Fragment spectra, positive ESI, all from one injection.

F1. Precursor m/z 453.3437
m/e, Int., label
83.0848, 5.1, C6H11+
100.1107, 37.2, 
209.1661, 23.6, 
210.1644, 5.1, 
227.1753, 100.0, C12H23N2O2+
228.1772, 11.4, 
Result: Ion formula probably C24H45N4O4+. The call may need more than this one scan. Estimated probability 0.62. It comes off at 2.3 min.

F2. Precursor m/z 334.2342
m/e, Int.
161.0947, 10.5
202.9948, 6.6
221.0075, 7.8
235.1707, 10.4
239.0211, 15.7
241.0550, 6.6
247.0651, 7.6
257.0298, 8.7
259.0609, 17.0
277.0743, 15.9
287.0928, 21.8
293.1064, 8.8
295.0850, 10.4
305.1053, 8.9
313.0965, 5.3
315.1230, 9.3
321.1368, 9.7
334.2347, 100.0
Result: Ion formula probably C18H33NNaO3+. This ion alone may not settle the call. It comes off at 5.5 min.

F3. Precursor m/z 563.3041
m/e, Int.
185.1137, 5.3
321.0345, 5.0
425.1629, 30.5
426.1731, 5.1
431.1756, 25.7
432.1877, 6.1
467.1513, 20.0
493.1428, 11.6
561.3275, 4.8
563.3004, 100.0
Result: Ion formula C25H48NaO12+; adduct and structure open. This ion alone may not settle the call. It comes off at 4.5 min.

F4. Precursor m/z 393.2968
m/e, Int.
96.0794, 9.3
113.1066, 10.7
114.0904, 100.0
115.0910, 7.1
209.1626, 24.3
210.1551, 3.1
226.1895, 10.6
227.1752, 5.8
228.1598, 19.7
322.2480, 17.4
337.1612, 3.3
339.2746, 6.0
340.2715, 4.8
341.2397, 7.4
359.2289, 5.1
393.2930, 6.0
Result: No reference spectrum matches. Tentative formulas, best first: C20H37N6O2+ 0.11. By mass alone: 113.1066 C6H13N2+. It comes off at 4.0 min.

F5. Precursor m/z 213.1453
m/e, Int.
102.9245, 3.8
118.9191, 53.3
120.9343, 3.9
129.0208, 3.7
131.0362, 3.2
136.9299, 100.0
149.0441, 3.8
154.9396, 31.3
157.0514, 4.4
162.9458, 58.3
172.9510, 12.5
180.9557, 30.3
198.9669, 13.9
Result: Likely inorganic or metal-containing ion. Estimated probability 0.80. It comes off at 4.5 min.

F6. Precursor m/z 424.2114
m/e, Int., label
294.1481, 7.1, C19H20NO2+ (C6H10O3 lost)
312.1558, 4.9, 
360.1983, 11.8, 
378.2065, 100.0, C24H28NO3+ (CH2O2 lost)
379.2079, 35.9, 
396.2165, 31.2, C24H30NO4+ (CO lost)
397.2213, 7.4, 
424.2078, 15.1, C25H30NO5+ precursor
Result: Ion formula probably C25H30NO5+. Estimated probability 0.63. It comes off at 3.2 min.

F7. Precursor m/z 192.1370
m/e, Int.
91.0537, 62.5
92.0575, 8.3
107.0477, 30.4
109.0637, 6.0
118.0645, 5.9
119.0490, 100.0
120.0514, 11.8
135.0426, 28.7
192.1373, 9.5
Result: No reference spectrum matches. Formula: undetermined. By mass alone: 118.0645 C8H8N+, 91.0537 C7H7+. It comes off at 4.9 min.

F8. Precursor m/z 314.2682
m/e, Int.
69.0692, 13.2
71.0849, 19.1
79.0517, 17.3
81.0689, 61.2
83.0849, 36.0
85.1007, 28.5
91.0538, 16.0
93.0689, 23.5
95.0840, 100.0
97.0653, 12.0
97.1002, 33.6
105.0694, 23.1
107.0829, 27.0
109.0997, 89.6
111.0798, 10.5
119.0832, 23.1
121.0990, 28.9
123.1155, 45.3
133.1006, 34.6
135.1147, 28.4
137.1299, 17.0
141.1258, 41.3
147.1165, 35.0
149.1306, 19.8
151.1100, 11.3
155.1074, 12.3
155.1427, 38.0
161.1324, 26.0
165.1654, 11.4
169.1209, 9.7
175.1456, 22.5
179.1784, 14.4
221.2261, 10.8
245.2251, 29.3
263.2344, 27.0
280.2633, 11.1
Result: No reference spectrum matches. Formula: undetermined. By mass alone: 155.1427 C10H19O+, 105.0694 C8H9+, 91.0538 C7H7+, 85.1007 C6H13+, 83.0849 C6H11+, 71.0849 C5H11+, 69.0692 C5H9+. It comes off at 5.8 min.

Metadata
Source given for the study: Marine Sediment
Acquired on: impact
Method: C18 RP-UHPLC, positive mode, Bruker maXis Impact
Material: marine reef sediment
Extract: 50% methanol
Study: SEED Sediment Samples Dec 2018
Tags: Marine Sediment, Reef, Soil
